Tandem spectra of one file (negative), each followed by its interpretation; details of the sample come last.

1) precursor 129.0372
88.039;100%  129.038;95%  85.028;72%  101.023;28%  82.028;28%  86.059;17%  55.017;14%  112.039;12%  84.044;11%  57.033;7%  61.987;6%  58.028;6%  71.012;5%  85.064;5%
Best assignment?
Small ions: 57.033 C3H5O-, 55.017 C3H3O-. No confident formula. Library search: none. The spectrum may be mixed. It comes off at 12.9 min. CE 30.

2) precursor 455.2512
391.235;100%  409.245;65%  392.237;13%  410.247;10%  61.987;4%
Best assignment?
Losses from the precursor: CH2O2 to 409.245, CH2O2 + H2O to 391.235. Formula candidates: C26H35N2O5- 0.53; C21H35N4O7- 0.11. Under C26H35N2O5-: peaks explained: 409.245 C25H33N2O3-, 391.235 C25H31N2O2-. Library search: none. It comes off at 12.9 min. CE 30.

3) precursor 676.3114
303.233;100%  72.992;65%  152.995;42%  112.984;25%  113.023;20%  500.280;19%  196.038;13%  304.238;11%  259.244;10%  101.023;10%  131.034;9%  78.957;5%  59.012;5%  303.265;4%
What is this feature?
Losses from the precursor: C6H8O6 to 500.280. Small ions: 72.992 C2HO3-. No confident formula. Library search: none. It comes off at 12.9 min. CE 30.

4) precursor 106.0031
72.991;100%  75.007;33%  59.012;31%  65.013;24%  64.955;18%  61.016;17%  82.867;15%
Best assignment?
No confident formula. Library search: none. It comes off at 12.8 min. CE 30.

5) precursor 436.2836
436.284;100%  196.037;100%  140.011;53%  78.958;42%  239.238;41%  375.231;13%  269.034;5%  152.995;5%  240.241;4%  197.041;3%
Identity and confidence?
The ion is C21H43NO6P-. It comes off at 12.8 min. CE 30.
Fragment ions: m/z 78.958 O3P-; m/z 140.011 C2H7NO4P-; m/z 152.995 C3H6O5P-; m/z 239.238 C16H31O- (C5H12NO5P lost); m/z 375.231 C19H36O5P- (C2H7NO lost); m/z 436.284 precursor

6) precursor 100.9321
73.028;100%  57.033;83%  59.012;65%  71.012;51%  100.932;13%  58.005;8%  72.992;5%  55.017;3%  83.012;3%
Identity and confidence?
No confident formula. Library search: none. The spectrum may be mixed. It comes off at 12.9 min. CE 30.

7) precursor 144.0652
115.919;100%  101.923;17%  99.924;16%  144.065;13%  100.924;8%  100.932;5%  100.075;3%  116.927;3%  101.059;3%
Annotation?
C6H10NO3-; most likely C6H11NO3 as [M-H]-. No structure assigned. Much of the strong signal is not assigned to this ion. The spectrum may be mixed. It comes off at 12.9 min. CE 30.

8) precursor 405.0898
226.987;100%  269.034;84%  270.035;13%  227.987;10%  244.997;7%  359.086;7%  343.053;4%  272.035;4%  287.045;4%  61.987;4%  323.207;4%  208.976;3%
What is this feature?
Formula candidates: C19H15F2N2O6- 0.09. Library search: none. It comes off at 12.9 min. CE 30.

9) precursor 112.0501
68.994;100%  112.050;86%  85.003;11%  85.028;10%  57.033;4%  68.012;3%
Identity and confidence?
Ion formula probably C4H6N3O-. The spectrum may be mixed. It comes off at 12.9 min. CE 30.

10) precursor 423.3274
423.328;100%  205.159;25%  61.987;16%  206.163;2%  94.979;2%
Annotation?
Formula candidates: C23H43N4O3- 0.09. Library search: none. It comes off at 12.9 min. CE 30.

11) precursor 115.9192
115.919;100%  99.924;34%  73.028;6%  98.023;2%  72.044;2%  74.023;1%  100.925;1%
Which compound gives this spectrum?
Reads as inorganic or metal-containing ion. It comes off at 12.9 min. CE 30.

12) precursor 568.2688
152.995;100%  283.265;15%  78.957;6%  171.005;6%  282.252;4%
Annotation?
A weak lead: LPS 22:6, C28H44NO9P, [M-H]-. It comes off at 12.8 min. CE 30.
Fragment ions: m/z 78.957 O3P-; m/z 152.995 C3H6O5P-; m/z 283.265 C18H35O2-

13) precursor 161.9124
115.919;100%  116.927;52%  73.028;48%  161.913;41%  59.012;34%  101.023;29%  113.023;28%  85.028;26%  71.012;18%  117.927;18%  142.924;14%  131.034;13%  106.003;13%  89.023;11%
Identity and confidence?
No confident formula. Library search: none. It comes off at 12.8 min. CE 30.

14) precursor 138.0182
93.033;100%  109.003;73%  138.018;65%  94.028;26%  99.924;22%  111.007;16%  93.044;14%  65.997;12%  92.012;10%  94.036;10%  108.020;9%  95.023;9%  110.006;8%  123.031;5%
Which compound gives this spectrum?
The ion is C6H4NO3-. The spectrum may be mixed. It comes off at 12.8 min. CE 30.

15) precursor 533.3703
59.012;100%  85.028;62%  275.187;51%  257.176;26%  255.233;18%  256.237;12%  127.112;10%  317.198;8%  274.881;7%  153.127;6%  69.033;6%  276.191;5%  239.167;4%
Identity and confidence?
Small ions: 59.012 C2H3O2-. Formula candidates: C27H54N2O6P- 0.13. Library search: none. It comes off at 12.9 min. CE 30.

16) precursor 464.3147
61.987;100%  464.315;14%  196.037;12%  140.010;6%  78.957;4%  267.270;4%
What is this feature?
Ion formula probably C23H47NO6P-. The spectrum may be mixed. It comes off at 12.9 min. CE 30.
Fragment ions: m/z 78.957 O3P-; m/z 140.010 C2H7NO4P-; m/z 267.270 C18H35O- (C5H12NO5P lost); m/z 464.315 precursor

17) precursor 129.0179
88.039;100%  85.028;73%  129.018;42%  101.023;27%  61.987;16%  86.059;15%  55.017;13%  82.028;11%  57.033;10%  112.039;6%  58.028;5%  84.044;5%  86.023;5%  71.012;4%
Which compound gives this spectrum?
Losses from the precursor: CO2 to 85.028. Small ions: 57.033 C3H5O-, 55.017 C3H3O-. No confident formula. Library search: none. The spectrum may be mixed. It comes off at 12.8 min. CE 30.

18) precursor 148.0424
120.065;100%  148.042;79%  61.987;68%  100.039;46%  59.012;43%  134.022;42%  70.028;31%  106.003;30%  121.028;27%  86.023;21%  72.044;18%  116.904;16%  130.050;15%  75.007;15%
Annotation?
Losses from the precursor: CH4S to 100.039. Small ions: 86.023 C3H4NO2-, 72.044 C3H6NO-, 70.028 C3H4NO-, 59.012 C2H3O2-. No confident formula. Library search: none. It comes off at 12.8 min. CE 30.

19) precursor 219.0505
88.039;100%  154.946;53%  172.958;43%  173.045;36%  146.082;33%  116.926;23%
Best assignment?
Losses from the precursor: CH2O2 to 173.045. Small ions: 88.039 C3H6NO2-. No confident formula. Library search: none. It comes off at 12.9 min. CE 30.

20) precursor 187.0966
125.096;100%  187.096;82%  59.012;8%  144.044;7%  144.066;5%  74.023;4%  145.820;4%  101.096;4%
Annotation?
[M-H]- of C9H16O4; best candidate, uncertain: Azelaic acid, O=C(O)CCCCCCCC(=O)O. It comes off at 12.9 min. CE 30.
Chance of each structure for C9H16O4 [M-H]-: 0.53 Azelaic acid, O=C(O)CCCCCCCC(=O)O; 0.06 3-ethylheptanedioic acid, CCC(CCCC(=O)O)CC(=O)O; 0.05 3,4-dimethylheptanedioic acid, CC(CCC(=O)O)C(C)CC(=O)O; 0.36 none of these
Fragment ions: m/z 59.012 C2H3O2- (C7H12O2 lost); m/z 125.096 C8H13O- (CH2O3 lost); m/z 187.096 precursor

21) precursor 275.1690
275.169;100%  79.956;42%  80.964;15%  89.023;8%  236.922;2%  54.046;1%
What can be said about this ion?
Small ions: 89.023 C3H5O3-. Commonly read as 89.023 (lactate), though other structures fit. Formula candidates: C14H27O3S- 0.25. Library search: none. It comes off at 12.9 min. CE 30.

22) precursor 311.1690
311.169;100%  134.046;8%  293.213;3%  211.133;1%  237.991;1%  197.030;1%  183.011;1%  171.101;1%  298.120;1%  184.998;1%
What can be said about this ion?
C17H27O3S-; most likely C17H28O3S as [M-H]-. No structure assigned. It comes off at 12.9 min. CE 30.

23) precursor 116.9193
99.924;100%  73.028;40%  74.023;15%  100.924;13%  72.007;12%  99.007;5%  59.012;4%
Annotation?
No confident formula. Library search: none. The spectrum may be mixed. It comes off at 12.8 min. CE 30.

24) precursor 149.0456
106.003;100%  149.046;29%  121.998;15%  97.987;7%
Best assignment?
The ion is C5H9O5-. Another ion of the same compound would help confirm this. Much of the strong signal is not assigned to this ion. It comes off at 12.8 min. CE 30.

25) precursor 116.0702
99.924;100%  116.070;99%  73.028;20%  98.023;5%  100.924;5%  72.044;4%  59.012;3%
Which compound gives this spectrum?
The ion is C5H10NO2-. The spectrum may be mixed. It comes off at 12.9 min. CE 30.

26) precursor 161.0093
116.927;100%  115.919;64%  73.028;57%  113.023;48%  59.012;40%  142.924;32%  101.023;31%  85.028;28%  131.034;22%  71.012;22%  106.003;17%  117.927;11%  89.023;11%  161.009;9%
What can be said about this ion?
Small ions: 89.023 C3H5O3-, 73.028 C3H5O2-, 71.012 C3H3O2-, 59.012 C2H3O2-. No confident formula. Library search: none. The spectrum may be mixed. It comes off at 12.9 min. CE 30.

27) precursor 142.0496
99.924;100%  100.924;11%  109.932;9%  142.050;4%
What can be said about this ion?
Reads as inorganic or metal-containing ion. The spectrum may be mixed. It comes off at 12.9 min. CE 30.

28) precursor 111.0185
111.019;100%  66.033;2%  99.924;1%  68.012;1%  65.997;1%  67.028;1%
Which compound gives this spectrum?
C4H3N2O2-; most likely C4H4N2O2 as [M-H]-. No structure assigned. It comes off at 12.9 min. CE 30.

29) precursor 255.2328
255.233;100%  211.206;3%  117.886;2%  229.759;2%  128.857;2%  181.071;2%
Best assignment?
Ion formula probably C16H31O2-. The spectrum may be mixed. It comes off at 12.9 min. CE 30.

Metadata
Source: Mus musculus
Instrument: Thermo Q Exactive Orbitrap
Sample metadata: treatment: unilateral ischemia-reperfusion (UIR); material: kidney; strain: C57BL/6; time: day 21 after surgery; method: negative mode; fg-4592(10 mg/kg): 10
Data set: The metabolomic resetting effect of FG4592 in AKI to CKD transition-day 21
